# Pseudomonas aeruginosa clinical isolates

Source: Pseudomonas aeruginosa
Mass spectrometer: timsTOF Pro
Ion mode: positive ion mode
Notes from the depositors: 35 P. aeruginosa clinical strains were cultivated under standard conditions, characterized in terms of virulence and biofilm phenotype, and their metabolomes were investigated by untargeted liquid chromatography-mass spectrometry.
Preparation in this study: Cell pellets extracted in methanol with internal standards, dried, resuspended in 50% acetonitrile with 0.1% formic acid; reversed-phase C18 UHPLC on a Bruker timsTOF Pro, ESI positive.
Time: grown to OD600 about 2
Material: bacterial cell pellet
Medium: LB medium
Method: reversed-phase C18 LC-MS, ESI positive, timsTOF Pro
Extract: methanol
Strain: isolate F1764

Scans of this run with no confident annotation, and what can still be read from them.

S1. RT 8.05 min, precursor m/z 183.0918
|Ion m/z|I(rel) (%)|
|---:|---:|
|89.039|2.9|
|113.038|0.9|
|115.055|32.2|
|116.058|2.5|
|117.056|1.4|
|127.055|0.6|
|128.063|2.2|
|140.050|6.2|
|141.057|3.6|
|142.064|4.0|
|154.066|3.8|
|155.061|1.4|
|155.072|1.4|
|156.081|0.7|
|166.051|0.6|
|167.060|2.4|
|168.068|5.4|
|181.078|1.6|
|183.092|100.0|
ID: Likely Harman, Cc1nccc2c1[nH]c1ccccc12 (C12H10N2, [M+H]+). Likely class: Harmala alkaloids. Confidence 0.81.
Peaks:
  m/z 89.039 C7H5+ loss of C5H6N2
  m/z 115.055 C9H7+ loss of C3H4N2
  m/z 140.050 C10H6N+ loss of C2H5N
  m/z 141.057 C10H7N+•
  m/z 154.066 C11H8N+ loss of CH3N
  m/z 155.061 C10H7N2+ loss of C2H4
  m/z 167.060 C11H7N2+ loss of CH4
  m/z 168.068 C11H8N2+•
  m/z 183.092 C12H11N2+ precursor
Structure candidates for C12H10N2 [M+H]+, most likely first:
  0.81 Harman, Cc1nccc2c1[nH]c1ccccc12
  0.19 none of these

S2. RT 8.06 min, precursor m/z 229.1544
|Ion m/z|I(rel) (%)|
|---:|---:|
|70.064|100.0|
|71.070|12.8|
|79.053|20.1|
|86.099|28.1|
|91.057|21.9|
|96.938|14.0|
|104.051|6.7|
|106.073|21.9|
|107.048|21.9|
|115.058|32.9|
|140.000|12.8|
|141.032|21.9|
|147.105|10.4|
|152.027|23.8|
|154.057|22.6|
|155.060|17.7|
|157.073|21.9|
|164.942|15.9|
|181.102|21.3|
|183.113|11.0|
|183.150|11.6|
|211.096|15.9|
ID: Ion C11H21N2O3+, likely [M+H]+ of C11H20N2O3; structure open. Much of the strong signal is not assigned to this ion.

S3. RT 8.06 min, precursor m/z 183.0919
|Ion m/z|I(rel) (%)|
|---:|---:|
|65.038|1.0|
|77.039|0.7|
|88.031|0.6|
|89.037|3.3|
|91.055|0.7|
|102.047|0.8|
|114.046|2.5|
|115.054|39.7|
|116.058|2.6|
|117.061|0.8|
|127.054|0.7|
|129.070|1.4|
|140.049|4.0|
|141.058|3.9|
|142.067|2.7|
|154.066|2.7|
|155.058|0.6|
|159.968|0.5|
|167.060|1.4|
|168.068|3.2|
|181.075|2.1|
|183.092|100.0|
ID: Likely Harman, Cc1nccc2c1[nH]c1ccccc12 (C12H10N2, [M+H]+). Likely class: Harmala alkaloids. Confidence 0.81.
Peaks:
  m/z 115.054 C9H7+ loss of C3H4N2
  m/z 140.049 C10H6N+ loss of C2H5N
  m/z 154.066 C11H8N+ loss of CH3N
  m/z 183.092 C12H11N2+ precursor
Structure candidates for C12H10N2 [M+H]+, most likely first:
  0.81 Harman, Cc1nccc2c1[nH]c1ccccc12
  0.19 none of these

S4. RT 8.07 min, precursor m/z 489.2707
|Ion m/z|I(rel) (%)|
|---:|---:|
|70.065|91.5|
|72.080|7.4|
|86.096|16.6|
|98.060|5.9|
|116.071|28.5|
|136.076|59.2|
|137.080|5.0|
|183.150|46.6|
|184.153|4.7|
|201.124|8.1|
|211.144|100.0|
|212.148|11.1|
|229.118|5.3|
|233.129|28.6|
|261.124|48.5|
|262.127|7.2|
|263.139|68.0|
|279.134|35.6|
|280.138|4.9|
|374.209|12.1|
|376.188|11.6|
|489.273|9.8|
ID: [M+H]+ of C25H36N4O6; a weak lead is CC(C)CC(N)C(=O)N1CCCC1C(=O)NC(Cc1ccc(O)cc1)C(=O)N1CCCC1C(=O)O or something close to it. Likely class: Polypeptides. Confidence 0.65.
Peaks:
  m/z 70.065 C4H8N+
  m/z 72.080 C4H10N+
  m/z 86.096 C5H12N+
  m/z 98.060 C5H8NO+
  m/z 116.071 C5H10NO2+
  m/z 136.076 C8H10NO+
  m/z 183.150 C10H19N2O+
  m/z 201.124 C9H17N2O3+
  m/z 211.144 C11H19N2O2+
  m/z 229.118 C10H17N2O4+
  m/z 233.129 C13H17N2O2+
  m/z 261.124 C14H17N2O3+
  m/z 263.139 C14H19N2O3+
  m/z 279.134 C14H19N2O4+
  m/z 376.188 C19H26N3O5+ loss of C6H11NO
  m/z 489.273 C25H37N4O6+ precursor
Structure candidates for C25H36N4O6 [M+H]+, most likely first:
  0.65 CC(C)CC(N)C(=O)N1CCCC1C(=O)NC(Cc1ccc(O)cc1)C(=O)N1CCCC1C(=O)O
  0.04 CCC(C)C(N)C(=O)N1CCCC1C(=O)NC(Cc1ccc(O)cc1)C(=O)N1CCCC1C(=O)O (in silico)
  0.31 none of these

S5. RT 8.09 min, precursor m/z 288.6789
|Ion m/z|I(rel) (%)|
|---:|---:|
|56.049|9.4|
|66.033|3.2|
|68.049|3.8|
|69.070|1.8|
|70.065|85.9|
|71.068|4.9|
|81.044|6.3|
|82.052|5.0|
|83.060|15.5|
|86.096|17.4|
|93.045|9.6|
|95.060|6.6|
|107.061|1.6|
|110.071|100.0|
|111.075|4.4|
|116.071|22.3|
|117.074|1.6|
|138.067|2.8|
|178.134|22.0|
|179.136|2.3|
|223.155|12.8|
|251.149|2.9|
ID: Low-mass fragments fit 86.096 C5H12N+, 83.060 C4H7N2+, 81.044 C4H5N2+, 70.065 C4H8N+, 56.049 C3H6N+. Often a marker: 86.096 (leucine or isoleucine immonium), 70.065 (proline immonium); isomers are possible.

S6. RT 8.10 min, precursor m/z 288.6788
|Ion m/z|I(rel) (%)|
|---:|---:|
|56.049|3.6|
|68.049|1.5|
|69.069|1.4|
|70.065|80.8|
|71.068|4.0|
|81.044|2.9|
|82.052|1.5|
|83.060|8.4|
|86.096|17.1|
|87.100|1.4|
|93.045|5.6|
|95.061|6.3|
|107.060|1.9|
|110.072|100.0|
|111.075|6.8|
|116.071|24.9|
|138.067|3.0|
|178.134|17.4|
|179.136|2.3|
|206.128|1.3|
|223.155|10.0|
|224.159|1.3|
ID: Low-mass fragments fit 86.096 C5H12N+, 83.060 C4H7N2+, 70.065 C4H8N+. Often a marker: 86.096 (leucine or isoleucine immonium), 70.065 (proline immonium); isomers are possible.

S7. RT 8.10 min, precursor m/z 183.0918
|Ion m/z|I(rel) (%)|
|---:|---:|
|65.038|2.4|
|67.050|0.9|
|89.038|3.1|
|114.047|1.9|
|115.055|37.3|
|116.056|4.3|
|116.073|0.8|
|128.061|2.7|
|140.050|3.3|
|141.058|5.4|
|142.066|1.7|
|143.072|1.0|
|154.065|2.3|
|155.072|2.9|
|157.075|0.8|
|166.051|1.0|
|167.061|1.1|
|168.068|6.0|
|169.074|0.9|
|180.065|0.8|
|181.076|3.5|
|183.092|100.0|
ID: Likely Harman, Cc1nccc2c1[nH]c1ccccc12 (C12H10N2, [M+H]+). Likely class: Harmala alkaloids. Confidence 0.80.
Peaks:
  m/z 65.038 C5H5+ loss of C7H6N2
  m/z 89.038 C7H5+ loss of C5H6N2
  m/z 115.055 C9H7+ loss of C3H4N2
  m/z 140.050 C10H6N+ loss of C2H5N
  m/z 141.058 C10H7N+•
  m/z 142.066 C10H8N+ loss of C2H3N
  m/z 154.065 C11H8N+ loss of CH3N
  m/z 168.068 C11H8N2+•
  m/z 183.092 C12H11N2+ precursor
Structure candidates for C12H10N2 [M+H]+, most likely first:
  0.80 Harman, Cc1nccc2c1[nH]c1ccccc12
  0.20 none of these

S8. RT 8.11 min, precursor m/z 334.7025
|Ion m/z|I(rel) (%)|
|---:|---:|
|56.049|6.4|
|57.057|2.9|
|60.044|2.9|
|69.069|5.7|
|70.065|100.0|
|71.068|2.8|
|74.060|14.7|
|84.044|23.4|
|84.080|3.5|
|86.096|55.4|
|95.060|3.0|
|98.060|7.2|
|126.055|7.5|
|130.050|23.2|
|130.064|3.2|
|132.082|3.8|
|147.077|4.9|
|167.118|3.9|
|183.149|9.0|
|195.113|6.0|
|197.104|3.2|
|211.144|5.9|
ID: Low-mass fragments fit 130.050 C5H8NO3+, 98.060 C5H8NO+, 86.096 C5H12N+, 84.044 C4H6NO+, 74.060 C3H8NO+, 70.065 C4H8N+, 56.049 C3H6N+. Often a marker: 86.096 (leucine or isoleucine immonium), 84.044 (glutamate or glutamine fragment), 70.065 (proline immonium); isomers are possible.

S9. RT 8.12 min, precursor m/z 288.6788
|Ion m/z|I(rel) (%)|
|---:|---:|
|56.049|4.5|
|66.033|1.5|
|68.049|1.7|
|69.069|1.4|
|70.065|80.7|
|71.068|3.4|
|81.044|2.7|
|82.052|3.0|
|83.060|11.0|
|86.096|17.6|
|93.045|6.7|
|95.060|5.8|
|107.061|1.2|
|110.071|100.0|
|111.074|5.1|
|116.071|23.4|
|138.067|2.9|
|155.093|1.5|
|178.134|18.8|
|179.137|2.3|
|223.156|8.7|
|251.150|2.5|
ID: Low-mass fragments fit 86.096 C5H12N+, 83.060 C4H7N2+, 70.065 C4H8N+. Often a marker: 86.096 (leucine or isoleucine immonium), 70.065 (proline immonium); isomers are possible.

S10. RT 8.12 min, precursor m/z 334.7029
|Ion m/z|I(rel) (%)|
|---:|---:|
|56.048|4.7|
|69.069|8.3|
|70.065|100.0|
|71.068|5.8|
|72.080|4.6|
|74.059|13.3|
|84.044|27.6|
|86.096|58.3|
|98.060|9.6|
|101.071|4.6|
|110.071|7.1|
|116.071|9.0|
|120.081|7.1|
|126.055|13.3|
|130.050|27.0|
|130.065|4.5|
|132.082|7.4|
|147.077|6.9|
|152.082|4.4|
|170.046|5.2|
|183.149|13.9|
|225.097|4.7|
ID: Low-mass fragments fit 130.050 C5H8NO3+, 126.055 C6H8NO2+, 120.081 C8H10N+, 116.071 C5H10NO2+, 98.060 C5H8NO+, 86.096 C5H12N+, 84.044 C4H6NO+, 74.059 C3H8NO+, 70.065 C4H8N+, 69.069 C5H9+. Often a marker: 86.096 (leucine or isoleucine immonium), 84.044 (glutamate or glutamine fragment), 70.065 (proline immonium); isomers are possible.

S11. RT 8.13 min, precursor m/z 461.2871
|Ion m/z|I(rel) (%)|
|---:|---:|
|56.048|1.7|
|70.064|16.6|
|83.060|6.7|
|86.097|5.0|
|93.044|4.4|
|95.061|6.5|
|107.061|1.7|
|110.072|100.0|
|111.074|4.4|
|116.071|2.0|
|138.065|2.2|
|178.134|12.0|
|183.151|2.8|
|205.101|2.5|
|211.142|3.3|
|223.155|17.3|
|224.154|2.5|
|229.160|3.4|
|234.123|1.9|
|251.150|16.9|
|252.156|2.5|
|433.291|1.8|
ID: Low-mass fragments fit 95.061 C5H7N2+, 83.060 C4H7N2+, 70.064 C4H8N+. Often a marker: 70.064 (proline immonium); isomers are possible.

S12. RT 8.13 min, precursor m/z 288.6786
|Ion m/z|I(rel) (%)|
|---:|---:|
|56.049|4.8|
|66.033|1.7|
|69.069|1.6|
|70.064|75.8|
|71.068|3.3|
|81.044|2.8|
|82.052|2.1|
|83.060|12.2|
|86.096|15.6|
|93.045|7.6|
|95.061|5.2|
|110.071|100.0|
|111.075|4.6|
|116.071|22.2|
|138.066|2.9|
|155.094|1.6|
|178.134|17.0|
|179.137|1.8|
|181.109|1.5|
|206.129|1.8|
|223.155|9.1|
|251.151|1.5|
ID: Low-mass fragments fit 86.096 C5H12N+, 83.060 C4H7N2+, 70.064 C4H8N+. Often a marker: 86.096 (leucine or isoleucine immonium), 70.064 (proline immonium); isomers are possible.

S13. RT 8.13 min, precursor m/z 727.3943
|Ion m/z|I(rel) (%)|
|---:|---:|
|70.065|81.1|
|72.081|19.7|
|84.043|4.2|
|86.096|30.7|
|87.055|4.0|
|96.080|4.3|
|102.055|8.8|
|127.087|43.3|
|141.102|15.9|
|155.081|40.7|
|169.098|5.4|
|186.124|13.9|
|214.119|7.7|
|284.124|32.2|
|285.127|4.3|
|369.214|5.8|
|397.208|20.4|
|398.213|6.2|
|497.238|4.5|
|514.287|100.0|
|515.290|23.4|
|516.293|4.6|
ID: Low-mass fragments fit 102.055 C4H8NO2+, 86.096 C5H12N+, 72.081 C4H10N+, 70.065 C4H8N+. Often a marker: 86.096 (leucine or isoleucine immonium), 70.065 (proline immonium); isomers are possible.

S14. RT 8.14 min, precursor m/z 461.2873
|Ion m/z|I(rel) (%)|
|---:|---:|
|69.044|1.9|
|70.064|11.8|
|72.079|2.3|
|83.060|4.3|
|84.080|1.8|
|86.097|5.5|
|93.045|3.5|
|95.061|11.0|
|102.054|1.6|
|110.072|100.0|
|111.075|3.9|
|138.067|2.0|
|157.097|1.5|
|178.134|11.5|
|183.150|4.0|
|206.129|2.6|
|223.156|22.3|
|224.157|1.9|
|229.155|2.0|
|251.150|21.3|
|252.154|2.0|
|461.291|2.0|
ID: Low-mass fragments fit 95.061 C5H7N2+, 86.097 C5H12N+, 70.064 C4H8N+.

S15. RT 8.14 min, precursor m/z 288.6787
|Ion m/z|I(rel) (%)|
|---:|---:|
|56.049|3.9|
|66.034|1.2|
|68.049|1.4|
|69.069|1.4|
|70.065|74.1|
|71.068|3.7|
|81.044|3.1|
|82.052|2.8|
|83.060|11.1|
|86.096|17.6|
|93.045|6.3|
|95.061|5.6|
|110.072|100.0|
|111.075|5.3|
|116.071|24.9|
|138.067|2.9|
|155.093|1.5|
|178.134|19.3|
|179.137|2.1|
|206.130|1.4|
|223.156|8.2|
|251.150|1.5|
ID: Low-mass fragments fit 86.096 C5H12N+, 83.060 C4H7N2+, 70.065 C4H8N+. Often a marker: 86.096 (leucine or isoleucine immonium), 70.065 (proline immonium); isomers are possible.

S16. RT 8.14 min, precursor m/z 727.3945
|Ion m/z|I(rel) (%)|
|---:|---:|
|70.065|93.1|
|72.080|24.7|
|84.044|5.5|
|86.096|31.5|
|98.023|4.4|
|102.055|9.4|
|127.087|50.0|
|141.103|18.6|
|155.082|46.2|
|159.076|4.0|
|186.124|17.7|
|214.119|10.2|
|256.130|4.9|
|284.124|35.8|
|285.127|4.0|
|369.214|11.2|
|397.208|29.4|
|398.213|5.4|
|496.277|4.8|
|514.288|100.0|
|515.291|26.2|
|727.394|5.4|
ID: Low-mass fragments fit 141.103 C7H13N2O+, 102.055 C4H8NO2+, 86.096 C5H12N+, 84.044 C4H6NO+, 72.080 C4H10N+, 70.065 C4H8N+. Often a marker: 86.096 (leucine or isoleucine immonium), 70.065 (proline immonium); isomers are possible.

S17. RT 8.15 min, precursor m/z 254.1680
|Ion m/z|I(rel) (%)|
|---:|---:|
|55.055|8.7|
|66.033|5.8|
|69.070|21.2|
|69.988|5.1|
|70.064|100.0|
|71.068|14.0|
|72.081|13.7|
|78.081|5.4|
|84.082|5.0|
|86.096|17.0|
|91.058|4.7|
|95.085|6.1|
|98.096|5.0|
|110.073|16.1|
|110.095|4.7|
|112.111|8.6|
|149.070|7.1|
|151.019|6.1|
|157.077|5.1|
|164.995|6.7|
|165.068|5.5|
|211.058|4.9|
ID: Low-mass fragments fit 112.111 C7H14N+, 98.096 C6H12N+, 95.085 C7H11+, 86.096 C5H12N+, 84.082 C5H10N+, 72.081 C4H10N+, 70.064 C4H8N+, 69.070 C5H9+, 55.055 C4H7+. Often a marker: 86.096 (leucine or isoleucine immonium), 70.064 (proline immonium); isomers are possible. Tentative formulas, best first: C13H24N3S+ 0.12.

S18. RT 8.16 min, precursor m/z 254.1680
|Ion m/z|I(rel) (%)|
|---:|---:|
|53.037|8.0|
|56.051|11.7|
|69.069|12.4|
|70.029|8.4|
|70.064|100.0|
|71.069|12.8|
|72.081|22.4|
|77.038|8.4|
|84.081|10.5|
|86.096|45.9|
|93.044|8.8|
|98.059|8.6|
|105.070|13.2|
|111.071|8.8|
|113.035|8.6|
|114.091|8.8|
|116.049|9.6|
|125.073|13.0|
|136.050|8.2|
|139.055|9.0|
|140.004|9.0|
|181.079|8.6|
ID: Low-mass fragments fit 105.070 C8H9+, 93.044 C5H5N2+, 86.096 C5H12N+, 84.081 C5H10N+, 77.038 C6H5+, 72.081 C4H10N+, 69.069 C5H9+. Often a marker: 86.096 (leucine or isoleucine immonium); isomers are possible.

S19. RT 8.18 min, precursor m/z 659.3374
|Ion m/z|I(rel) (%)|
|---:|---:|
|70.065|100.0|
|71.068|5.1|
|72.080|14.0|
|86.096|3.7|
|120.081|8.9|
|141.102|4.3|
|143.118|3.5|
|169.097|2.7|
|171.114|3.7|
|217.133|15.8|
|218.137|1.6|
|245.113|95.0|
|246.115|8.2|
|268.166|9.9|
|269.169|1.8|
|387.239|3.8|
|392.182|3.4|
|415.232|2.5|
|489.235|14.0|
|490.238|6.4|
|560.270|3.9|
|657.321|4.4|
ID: Likely CC(NC(=O)C(N)C(C)C)C(=O)N1CCCC1C(=O)NC(Cc1ccccc1)C(=O)N1CCCC1C(=O)NC(CCC(=O)O)C(=O)O or a close isomer (C32H46N6O9, [M+H]+). Likely class: Carboxylic acids and derivatives. Confidence 0.73.
Peaks:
  m/z 70.065 C4H8N+
  m/z 72.080 C4H10N+
  m/z 120.081 C8H10N+
  m/z 141.102 C7H13N2O+
  m/z 217.133 C13H17N2O+
  m/z 245.113 C10H17N2O5+
  m/z 268.166 C13H22N3O3+
  m/z 489.235 C24H33N4O7+ loss of C8H14N2O2
Structure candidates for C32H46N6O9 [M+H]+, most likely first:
  0.73 CC(NC(=O)C(N)C(C)C)C(=O)N1CCCC1C(=O)NC(Cc1ccccc1)C(=O)N1CCCC1C(=O)NC(CCC(=O)O)C(=O)O
  0.27 none of these

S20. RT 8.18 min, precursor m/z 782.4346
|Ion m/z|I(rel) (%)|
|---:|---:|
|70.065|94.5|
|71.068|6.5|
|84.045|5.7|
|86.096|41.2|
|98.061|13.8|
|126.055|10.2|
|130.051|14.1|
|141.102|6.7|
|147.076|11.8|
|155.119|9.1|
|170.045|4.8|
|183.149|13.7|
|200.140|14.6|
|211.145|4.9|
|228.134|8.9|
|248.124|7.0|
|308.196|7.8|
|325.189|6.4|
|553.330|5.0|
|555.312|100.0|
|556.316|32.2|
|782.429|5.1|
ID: Best ion formula, uncertain: C35H60N9O11+. A better scan would help confirm this. Confidence 0.70.
Peaks:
  m/z 70.065 C4H8N+
  m/z 84.045 C4H6NO+
  m/z 86.096 C5H12N+
  m/z 98.061 C5H8NO+
  m/z 126.055 C6H8NO2+
  m/z 130.051 C5H8NO3+
  m/z 141.102 C7H13N2O+
  m/z 147.076 C5H11N2O3+
  m/z 170.045 C7H8NO4+
  m/z 183.149 C10H19N2O+
  m/z 200.140 C9H18N3O2+
  m/z 211.145 C11H19N2O2+
  m/z 228.134 C10H18N3O3+

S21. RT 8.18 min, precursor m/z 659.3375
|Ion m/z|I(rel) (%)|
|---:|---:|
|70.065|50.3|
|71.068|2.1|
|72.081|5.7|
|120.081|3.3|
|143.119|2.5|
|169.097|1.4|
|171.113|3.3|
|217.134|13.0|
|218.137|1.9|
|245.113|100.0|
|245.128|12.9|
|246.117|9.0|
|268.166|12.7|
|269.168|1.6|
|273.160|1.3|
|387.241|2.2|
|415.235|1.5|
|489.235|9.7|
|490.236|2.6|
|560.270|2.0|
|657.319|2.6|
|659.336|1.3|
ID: Likely CC(NC(=O)C(N)C(C)C)C(=O)N1CCCC1C(=O)NC(Cc1ccccc1)C(=O)N1CCCC1C(=O)NC(CCC(=O)O)C(=O)O or a close isomer (C32H46N6O9, [M+H]+). Likely class: Carboxylic acids and derivatives. Confidence 0.73.
Peaks:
  m/z 70.065 C4H8N+
  m/z 72.081 C4H10N+
  m/z 217.134 C13H17N2O+
  m/z 245.128 C14H17N2O2+
  m/z 268.166 C13H22N3O3+
  m/z 489.235 C24H33N4O7+ loss of C8H14N2O2
  m/z 659.336 C32H47N6O9+ precursor
Structure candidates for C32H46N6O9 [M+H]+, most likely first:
  0.73 CC(NC(=O)C(N)C(C)C)C(=O)N1CCCC1C(=O)NC(Cc1ccccc1)C(=O)N1CCCC1C(=O)NC(CCC(=O)O)C(=O)O
  0.27 none of these

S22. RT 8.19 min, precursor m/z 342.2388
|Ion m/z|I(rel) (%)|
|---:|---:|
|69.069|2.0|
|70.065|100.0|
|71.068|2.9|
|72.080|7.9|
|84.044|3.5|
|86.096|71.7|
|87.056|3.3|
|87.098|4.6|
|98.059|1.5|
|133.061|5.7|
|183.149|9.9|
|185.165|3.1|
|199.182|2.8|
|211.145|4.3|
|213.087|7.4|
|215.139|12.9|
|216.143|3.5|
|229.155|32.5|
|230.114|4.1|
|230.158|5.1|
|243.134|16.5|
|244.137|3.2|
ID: Ion C17H32N3O4+, likely [M+H]+ of C17H31N3O4; structure open. Likely class: Carboxylic acids and derivatives. Confidence 1.00.
Peaks:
  m/z 70.065 C4H8N+
  m/z 72.080 C4H10N+
  m/z 86.096 C5H12N+
  m/z 133.061 C4H9N2O3+
  m/z 183.149 C10H19N2O+ loss of C7H13NO3
  m/z 211.145 C11H19N2O2+ loss of C6H13NO2
  m/z 213.087 C9H13N2O4+ loss of C8H19N
  m/z 215.139 C10H19N2O3+ loss of C7H13NO
  m/z 229.155 C11H21N2O3+ loss of C6H11NO
  m/z 230.114 C9H16N3O4+ loss of C8H16
  m/z 243.134 C11H19N2O4+ loss of C6H13N
Structure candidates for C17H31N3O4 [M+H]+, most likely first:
  0.06 Pro-Ile-Ile, CCC(C)C(NC(=O)C(NC(=O)C1CCCN1)C(C)CC)C(=O)O
  0.05 diprotin A, CCC(C)C(N)C(=O)N1CCCC1C(=O)NC(C(=O)O)C(C)CC
  0.89 none of these
